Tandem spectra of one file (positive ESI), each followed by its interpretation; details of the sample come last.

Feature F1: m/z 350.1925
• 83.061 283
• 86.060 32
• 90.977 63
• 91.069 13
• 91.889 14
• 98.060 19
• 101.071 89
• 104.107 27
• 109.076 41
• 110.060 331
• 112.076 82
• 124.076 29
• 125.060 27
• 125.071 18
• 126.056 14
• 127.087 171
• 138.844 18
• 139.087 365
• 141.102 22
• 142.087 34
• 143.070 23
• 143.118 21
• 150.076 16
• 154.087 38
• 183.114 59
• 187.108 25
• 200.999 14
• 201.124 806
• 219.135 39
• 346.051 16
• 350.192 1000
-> Tentative formulas, best first: C14H28N3O7+, score 0.58. Assuming C14H28N3O7+: fragment formulas: 219.135 C9H19N2O4+, 201.124 C9H17N2O3+, 183.114 C9H15N2O2+, 154.087 C8H12NO2+, 142.087 C7H12NO2+, 139.087 C7H11N2O+, 127.087 C6H11N2O+, 112.076 C6H10NO+, 110.060 C6H8NO+, 109.076 C6H9N2+, 101.071 C4H9N2O+, 86.060 C4H8NO+, 83.061 C4H7N2+. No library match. RT = 0.6 min

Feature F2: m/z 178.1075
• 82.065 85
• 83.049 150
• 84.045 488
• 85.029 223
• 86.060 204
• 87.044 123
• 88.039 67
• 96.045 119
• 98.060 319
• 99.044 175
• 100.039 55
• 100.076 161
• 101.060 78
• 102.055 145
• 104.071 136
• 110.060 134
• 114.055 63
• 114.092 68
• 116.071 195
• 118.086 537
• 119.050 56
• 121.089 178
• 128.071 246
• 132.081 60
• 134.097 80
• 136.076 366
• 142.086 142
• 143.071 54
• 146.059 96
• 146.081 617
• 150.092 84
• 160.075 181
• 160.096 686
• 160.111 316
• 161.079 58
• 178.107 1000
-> Ion C7H16NO4+, likely [M+H]+ of C7H15NO4; structure open. Estimated probability 0.90. RT = 0.6 min.
Fragment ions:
  82.065 C5H8N+ loss of C2H8O4
  83.049 C5H7O+ loss of C2H9NO3
  84.045 C4H6NO+ loss of C3H10O3
  85.029 C4H5O2+ loss of C3H11NO2
  86.060 C4H8NO+ loss of C3H8O3
  87.044 C4H7O2+ loss of C3H9NO2
  88.039 C3H6NO2+ loss of C4H10O2
  96.045 C5H6NO+ loss of C2H10O3
  98.060 C5H8NO+ loss of C2H8O3
  99.044 C5H7O2+ loss of C2H9NO2
  100.039 C4H6NO2+ loss of C3H10O2
  100.076 C5H10NO+ loss of C2H6O3
  101.060 C5H9O2+ loss of C2H7NO2
  102.055 C4H8NO2+ loss of C3H8O2
  104.071 C4H10NO2+ loss of C3H6O2
  110.060 C6H8NO+ loss of CH8O3
  114.055 C5H8NO2+ loss of C2H8O2
  114.092 C6H12NO+ loss of CH2O2 + H2O
  116.071 C5H10NO2+ loss of C2H6O2
  118.086 C5H12NO2+ loss of C2H4O2
  128.071 C6H10NO2+ loss of CH6O2
  142.086 C7H12NO2+ loss of 2 H2O
  143.071 C7H11O3+ loss of H2O + NH3
  146.081 C6H12NO3+ loss of CH4O
  178.107 C7H16NO4+ (precursor)

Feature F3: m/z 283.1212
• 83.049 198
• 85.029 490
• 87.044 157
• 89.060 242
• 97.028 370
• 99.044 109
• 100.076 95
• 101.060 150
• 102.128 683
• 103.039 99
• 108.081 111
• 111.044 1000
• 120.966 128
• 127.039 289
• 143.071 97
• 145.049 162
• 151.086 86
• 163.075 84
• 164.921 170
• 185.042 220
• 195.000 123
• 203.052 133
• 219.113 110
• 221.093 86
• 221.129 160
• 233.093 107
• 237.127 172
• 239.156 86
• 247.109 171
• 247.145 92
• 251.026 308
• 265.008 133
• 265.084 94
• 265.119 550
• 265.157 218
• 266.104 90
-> By mass alone: 111.044 C6H7O2+, 108.081 C7H10N+, 103.039 C4H7O3+, 102.128 C6H16N+, 101.060 C5H9O2+, 100.076 C5H10NO+, 99.044 C5H7O2+, 97.028 C5H5O2+, 89.060 C4H9O2+, 87.044 C4H7O2+, 85.029 C4H5O2+, 83.049 C5H7O+. No formula scored well. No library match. RT = 0.6 min

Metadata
Source given for the study: Ocean Environmental Samples
Acquired on: Q Exactive
Sample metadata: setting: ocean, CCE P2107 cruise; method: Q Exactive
Project: 220420 CCEP2107JA EnvMetabOrbi
